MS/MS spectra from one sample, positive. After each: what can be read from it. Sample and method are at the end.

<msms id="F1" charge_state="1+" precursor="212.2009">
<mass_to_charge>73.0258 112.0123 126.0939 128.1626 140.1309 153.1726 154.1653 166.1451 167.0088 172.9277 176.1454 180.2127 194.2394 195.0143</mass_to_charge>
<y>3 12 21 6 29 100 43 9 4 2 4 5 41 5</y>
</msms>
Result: Tentative composition C13H26NO+. This scan alone may not settle the call. Some main peaks are unassigned, so the spectrum may be mixed. Retention time: 646 s.

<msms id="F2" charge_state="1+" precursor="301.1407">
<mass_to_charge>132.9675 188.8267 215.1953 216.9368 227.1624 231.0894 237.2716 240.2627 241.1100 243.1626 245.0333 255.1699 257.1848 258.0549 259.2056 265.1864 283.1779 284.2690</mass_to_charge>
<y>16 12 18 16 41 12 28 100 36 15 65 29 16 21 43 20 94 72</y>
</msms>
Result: Tentative composition C16H22NaO4+. This scan alone may not settle the call. Some main peaks are unassigned, so the spectrum may be mixed. Retention time: 644 s.

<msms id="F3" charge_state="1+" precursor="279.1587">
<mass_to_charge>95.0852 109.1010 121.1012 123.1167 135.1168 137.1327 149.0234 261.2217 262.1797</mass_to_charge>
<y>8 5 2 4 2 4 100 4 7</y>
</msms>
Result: Tentatively Dibutyl phthalate, CCCCOC(=O)c1ccccc1C(=O)OCCCC or a related isomer (C16H22O4, [M+H]+). Likely class: Benzene and substituted derivatives. Estimated probability 0.51. Retention time: 575 s.
Candidates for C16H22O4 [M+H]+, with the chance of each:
- Dibutyl phthalate, CCCCOC(=O)c1ccccc1C(=O)OCCCC: 0.51
- Diisobutyl phthalate, CC(C)COC(=O)c1ccccc1C(=O)OCC(C)C: 0.07
- MEHP, CCCCC(CC)COC(=O)c1ccccc1C(=O)O: 0.05
- not listed: 0.37
Peak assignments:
- 149.0234 C8H5O3+ (loss of C8H18O)
- 123.1167 C9H15+ (loss of C7H8O4)
- 109.1010 C8H13+ (loss of C8H10O4)
- 95.0852 C7H11+ (loss of C9H12O4)

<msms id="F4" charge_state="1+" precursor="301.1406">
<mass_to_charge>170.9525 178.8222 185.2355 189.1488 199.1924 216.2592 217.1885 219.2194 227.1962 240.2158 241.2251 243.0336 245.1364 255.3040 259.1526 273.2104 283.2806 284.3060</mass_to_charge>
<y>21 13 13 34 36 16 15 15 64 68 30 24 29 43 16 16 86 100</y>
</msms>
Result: Tentative composition C16H22NaO4+. This scan alone may not settle the call. Some main peaks are unassigned, so the spectrum may be mixed. Retention time: 583 s.

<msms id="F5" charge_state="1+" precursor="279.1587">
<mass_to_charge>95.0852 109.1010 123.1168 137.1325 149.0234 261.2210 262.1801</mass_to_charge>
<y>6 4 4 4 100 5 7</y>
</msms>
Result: Tentatively Dibutyl phthalate, CCCCOC(=O)c1ccccc1C(=O)OCCCC or a related isomer (C16H22O4, [M+H]+). Likely class: Benzene and substituted derivatives. Estimated probability 0.51. Retention time: 597 s.
Candidates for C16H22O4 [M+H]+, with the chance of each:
- Dibutyl phthalate, CCCCOC(=O)c1ccccc1C(=O)OCCCC: 0.51
- Diisobutyl phthalate, CC(C)COC(=O)c1ccccc1C(=O)OCC(C)C: 0.07
- MEHP, CCCCC(CC)COC(=O)c1ccccc1C(=O)O: 0.05
- not listed: 0.37
Peak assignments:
- 149.0234 C8H5O3+ (loss of C8H18O)
- 95.0852 C7H11+ (loss of C9H12O4)

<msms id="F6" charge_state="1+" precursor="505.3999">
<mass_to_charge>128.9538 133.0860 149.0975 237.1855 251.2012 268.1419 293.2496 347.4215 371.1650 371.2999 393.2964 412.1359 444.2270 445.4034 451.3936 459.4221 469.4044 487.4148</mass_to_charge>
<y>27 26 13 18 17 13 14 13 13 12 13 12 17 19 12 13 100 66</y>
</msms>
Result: Not annotated. Retention time: 608 s.

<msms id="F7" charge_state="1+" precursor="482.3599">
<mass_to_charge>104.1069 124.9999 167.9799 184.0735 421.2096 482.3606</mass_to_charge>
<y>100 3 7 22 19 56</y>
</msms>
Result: Likely the lipid LPC O-16:0 (C24H52NO6P, [M+H]+). Estimated probability 0.77. Retention time: 501 s.
Peak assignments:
- 482.3606 C24H53NO6P+ precursor
- 184.0735 C5H15NO4P+
- 104.1069 C5H14NO+

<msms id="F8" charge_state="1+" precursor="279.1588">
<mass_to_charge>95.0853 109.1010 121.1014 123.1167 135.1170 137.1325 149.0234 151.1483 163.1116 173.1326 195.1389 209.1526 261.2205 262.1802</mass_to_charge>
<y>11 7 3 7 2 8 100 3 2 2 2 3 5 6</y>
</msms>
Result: C16H23O4+; most likely C16H22O4 as [M+H]+. No structure assigned. Likely class: Benzene and substituted derivatives. Estimated probability 0.99. Retention time: 562 s.
Candidates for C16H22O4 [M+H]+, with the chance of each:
- Dibutyl phthalate, CCCCOC(=O)c1ccccc1C(=O)OCCCC: 0.30
- Diisobutyl phthalate, CC(C)COC(=O)c1ccccc1C(=O)OCC(C)C: 0.10
- MEHP, CCCCC(CC)COC(=O)c1ccccc1C(=O)O: 0.04
- not listed: 0.56
Peak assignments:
- 149.0234 C8H5O3+ (loss of C8H18O)
- 137.1325 C10H17+ (loss of C6H6O4)
- 123.1167 C9H15+ (loss of C7H8O4)
- 109.1010 C8H13+ (loss of C8H10O4)
- 95.0853 C7H11+ (loss of C9H12O4)

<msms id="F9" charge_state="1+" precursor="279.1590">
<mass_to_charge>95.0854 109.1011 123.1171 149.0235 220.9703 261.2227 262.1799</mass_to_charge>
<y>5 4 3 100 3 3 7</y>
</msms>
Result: Tentatively Dibutyl phthalate, CCCCOC(=O)c1ccccc1C(=O)OCCCC or a related isomer (C16H22O4, [M+H]+). Likely class: Benzene and substituted derivatives. Estimated probability 0.51. Retention time: 623 s.
Candidates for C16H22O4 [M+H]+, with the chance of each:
- Dibutyl phthalate, CCCCOC(=O)c1ccccc1C(=O)OCCCC: 0.51
- Diisobutyl phthalate, CC(C)COC(=O)c1ccccc1C(=O)OCC(C)C: 0.07
- MEHP, CCCCC(CC)COC(=O)c1ccccc1C(=O)O: 0.05
- not listed: 0.37
Peak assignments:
- 149.0235 C8H5O3+ (loss of C8H18O)
- 95.0854 C7H11+ (loss of C9H12O4)

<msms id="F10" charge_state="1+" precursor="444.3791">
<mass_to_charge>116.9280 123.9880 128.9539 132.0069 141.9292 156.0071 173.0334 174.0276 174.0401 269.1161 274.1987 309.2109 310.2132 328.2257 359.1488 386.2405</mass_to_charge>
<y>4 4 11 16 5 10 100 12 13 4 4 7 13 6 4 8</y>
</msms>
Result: Reads as siloxane background ion. This scan alone may not settle the call. Estimated probability 0.93. Retention time: 613 s.

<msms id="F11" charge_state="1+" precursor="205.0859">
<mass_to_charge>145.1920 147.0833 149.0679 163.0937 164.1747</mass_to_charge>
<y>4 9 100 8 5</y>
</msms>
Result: Tentative composition C12H13O3+. This scan alone may not settle the call. Some main peaks are unassigned, so the spectrum may be mixed. Retention time: 643 s.

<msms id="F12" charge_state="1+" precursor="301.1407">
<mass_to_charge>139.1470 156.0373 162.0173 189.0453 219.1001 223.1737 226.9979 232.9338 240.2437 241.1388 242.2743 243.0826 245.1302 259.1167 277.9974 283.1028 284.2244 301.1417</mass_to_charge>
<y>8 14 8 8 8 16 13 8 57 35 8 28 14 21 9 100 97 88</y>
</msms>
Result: The ion is C16H22NaO4+. This ion alone may not settle the call. Some main peaks are unassigned, so the spectrum may be mixed. Retention time: 606 s.

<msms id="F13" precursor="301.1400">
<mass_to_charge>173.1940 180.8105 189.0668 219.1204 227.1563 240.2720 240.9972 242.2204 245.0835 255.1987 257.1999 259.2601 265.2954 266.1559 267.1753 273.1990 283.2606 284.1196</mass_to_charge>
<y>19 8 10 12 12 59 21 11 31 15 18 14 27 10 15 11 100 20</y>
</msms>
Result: Tentative composition C16H22NaO4+. This scan alone may not settle the call. Some main peaks are unassigned, so the spectrum may be mixed. Retention time: 566 s.

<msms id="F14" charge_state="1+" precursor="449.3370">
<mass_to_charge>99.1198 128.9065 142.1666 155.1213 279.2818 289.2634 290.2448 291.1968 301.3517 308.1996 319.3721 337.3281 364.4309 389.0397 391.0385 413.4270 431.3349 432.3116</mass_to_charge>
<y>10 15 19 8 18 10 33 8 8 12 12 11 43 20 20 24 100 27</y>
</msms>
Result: Tentative composition C26H45N2O4+. Some main peaks are unassigned, so the spectrum may be mixed. Retention time: 657 s.

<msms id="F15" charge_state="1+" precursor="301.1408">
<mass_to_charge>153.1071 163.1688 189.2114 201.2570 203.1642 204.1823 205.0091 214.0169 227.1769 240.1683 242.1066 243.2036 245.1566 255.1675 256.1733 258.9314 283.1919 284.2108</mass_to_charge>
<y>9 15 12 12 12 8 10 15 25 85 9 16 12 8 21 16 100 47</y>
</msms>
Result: The ion is C16H22NaO4+. This ion alone may not settle the call. Some main peaks are unassigned, so the spectrum may be mixed. Retention time: 632 s.

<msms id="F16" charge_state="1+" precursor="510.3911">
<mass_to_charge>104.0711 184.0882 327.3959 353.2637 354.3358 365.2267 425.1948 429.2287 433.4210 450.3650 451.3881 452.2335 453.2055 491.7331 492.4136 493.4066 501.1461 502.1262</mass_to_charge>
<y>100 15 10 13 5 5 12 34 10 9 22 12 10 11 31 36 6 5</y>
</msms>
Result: Tentative composition C26H57NO6P+. Retention time: 600 s.

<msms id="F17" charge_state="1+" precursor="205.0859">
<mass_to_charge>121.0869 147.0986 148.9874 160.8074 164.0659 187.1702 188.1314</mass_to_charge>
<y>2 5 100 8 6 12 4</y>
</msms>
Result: Tentative composition C12H13O3+. This scan alone may not settle the call. Some main peaks are unassigned, so the spectrum may be mixed. Retention time: 619 s.

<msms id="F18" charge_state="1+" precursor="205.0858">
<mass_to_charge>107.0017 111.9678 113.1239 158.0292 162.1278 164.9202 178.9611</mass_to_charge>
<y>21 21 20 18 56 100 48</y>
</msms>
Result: Tentative composition C12H13O3+. This scan alone may not settle the call. Retention time: 583 s.

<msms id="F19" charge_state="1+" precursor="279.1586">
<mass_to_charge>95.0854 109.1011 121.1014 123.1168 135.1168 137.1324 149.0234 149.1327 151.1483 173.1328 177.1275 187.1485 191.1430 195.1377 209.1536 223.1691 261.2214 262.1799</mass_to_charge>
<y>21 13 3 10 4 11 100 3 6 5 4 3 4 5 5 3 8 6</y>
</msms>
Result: C16H23O4+; most likely C16H22O4 as [M+H]+. No structure assigned. Likely class: Benzene and substituted derivatives. Estimated probability 0.98. Retention time: 549 s.
Candidates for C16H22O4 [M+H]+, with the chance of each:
- Dibutyl phthalate, CCCCOC(=O)c1ccccc1C(=O)OCCCC: 0.30
- Diisobutyl phthalate, CC(C)COC(=O)c1ccccc1C(=O)OCC(C)C: 0.10
- MEHP, CCCCC(CC)COC(=O)c1ccccc1C(=O)O: 0.04
- not listed: 0.56
Peak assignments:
- 209.1536 C13H21O2+ (loss of C3H2O2)
- 195.1377 C12H19O2+ (loss of C4H4O2)
- 173.1328 C13H17+ (loss of C3H6O4)
- 151.1483 C11H19+ (loss of C5H4O4)
- 149.0234 C8H5O3+ (loss of C8H18O)
- 137.1324 C10H17+ (loss of C6H6O4)
- 135.1168 C10H15+ (loss of C6H8O4)
- 123.1168 C9H15+ (loss of C7H8O4)
- 109.1011 C8H13+ (loss of C8H10O4)
- 95.0854 C7H11+ (loss of C9H12O4)

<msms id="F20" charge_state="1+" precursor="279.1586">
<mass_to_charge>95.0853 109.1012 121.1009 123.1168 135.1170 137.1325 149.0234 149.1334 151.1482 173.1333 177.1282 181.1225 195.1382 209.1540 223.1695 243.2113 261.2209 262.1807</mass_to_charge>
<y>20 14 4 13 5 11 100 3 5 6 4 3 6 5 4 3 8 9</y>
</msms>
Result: C16H23O4+; most likely C16H22O4 as [M+H]+. No structure assigned. Likely class: Benzene and substituted derivatives. Estimated probability 0.90. Retention time: 531 s.
Candidates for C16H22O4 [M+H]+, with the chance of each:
- Dibutyl phthalate, CCCCOC(=O)c1ccccc1C(=O)OCCCC: 0.30
- Diisobutyl phthalate, CC(C)COC(=O)c1ccccc1C(=O)OCC(C)C: 0.07
- MEHP, CCCCC(CC)COC(=O)c1ccccc1C(=O)O: 0.05
- not listed: 0.58
Peak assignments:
- 223.1695 C14H23O2+ (loss of C2O2)
- 209.1540 C13H21O2+ (loss of C3H2O2)
- 195.1382 C12H19O2+ (loss of C4H4O2)
- 173.1333 C13H17+ (loss of C3H6O4)
- 151.1482 C11H19+ (loss of C5H4O4)
- 149.0234 C8H5O3+ (loss of C8H18O)
- 137.1325 C10H17+ (loss of C6H6O4)
- 135.1170 C10H15+ (loss of C6H8O4)
- 123.1168 C9H15+ (loss of C7H8O4)
- 121.1009 C9H13+ (loss of C7H10O4)
- 109.1012 C8H13+ (loss of C8H10O4)
- 95.0853 C7H11+ (loss of C9H12O4)

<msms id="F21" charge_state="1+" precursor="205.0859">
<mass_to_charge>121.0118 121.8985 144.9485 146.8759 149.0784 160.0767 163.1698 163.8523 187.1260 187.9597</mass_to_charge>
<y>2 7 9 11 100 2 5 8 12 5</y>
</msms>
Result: Tentative composition C12H13O3+. This scan alone may not settle the call. Some main peaks are unassigned, so the spectrum may be mixed. Retention time: 630 s.

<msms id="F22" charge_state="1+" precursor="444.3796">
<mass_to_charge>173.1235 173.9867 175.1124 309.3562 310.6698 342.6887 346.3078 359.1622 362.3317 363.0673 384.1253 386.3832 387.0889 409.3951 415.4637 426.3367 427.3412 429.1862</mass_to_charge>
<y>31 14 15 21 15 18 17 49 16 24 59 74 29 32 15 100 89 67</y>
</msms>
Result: Reads as siloxane background ion. This scan alone may not settle the call. Estimated probability 0.93. Retention time: 627 s.

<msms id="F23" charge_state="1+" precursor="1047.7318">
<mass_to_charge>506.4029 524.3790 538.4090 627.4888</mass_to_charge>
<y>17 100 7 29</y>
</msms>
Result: Tentative composition C52H109N2O14P2+. This ion alone may not settle the call. Some main peaks are unassigned, so the spectrum may be mixed. Retention time: 546 s.

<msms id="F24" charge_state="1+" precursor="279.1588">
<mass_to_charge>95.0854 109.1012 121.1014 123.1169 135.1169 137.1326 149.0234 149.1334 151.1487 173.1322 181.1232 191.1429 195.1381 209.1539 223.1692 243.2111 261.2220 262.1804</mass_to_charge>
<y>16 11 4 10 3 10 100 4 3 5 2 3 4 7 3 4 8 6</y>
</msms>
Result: C16H23O4+; most likely C16H22O4 as [M+H]+. No structure assigned. Likely class: Benzene and substituted derivatives. Estimated probability 0.92. Retention time: 519 s.
Candidates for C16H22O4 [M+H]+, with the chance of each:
- Dibutyl phthalate, CCCCOC(=O)c1ccccc1C(=O)OCCCC: 0.30
- Diisobutyl phthalate, CC(C)COC(=O)c1ccccc1C(=O)OCC(C)C: 0.07
- MEHP, CCCCC(CC)COC(=O)c1ccccc1C(=O)O: 0.05
- not listed: 0.58
Peak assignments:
- 209.1539 C13H21O2+ (loss of C3H2O2)
- 173.1322 C13H17+ (loss of C3H6O4)
- 149.0234 C8H5O3+ (loss of C8H18O)
- 137.1326 C10H17+ (loss of C6H6O4)
- 123.1169 C9H15+ (loss of C7H8O4)
- 121.1014 C9H13+ (loss of C7H10O4)
- 109.1012 C8H13+ (loss of C8H10O4)
- 95.0854 C7H11+ (loss of C9H12O4)

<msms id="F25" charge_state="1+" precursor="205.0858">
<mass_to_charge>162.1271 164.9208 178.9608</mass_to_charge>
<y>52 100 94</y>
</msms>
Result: Tentative composition C12H13O3+. This scan alone may not settle the call. Retention time: 591 s.

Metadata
Organism: Homo sapiens
Instrument: LTQ Velos ETD
Material: blood plasma
Method: LC-MS/MS lipidomics, positive mode
Clinical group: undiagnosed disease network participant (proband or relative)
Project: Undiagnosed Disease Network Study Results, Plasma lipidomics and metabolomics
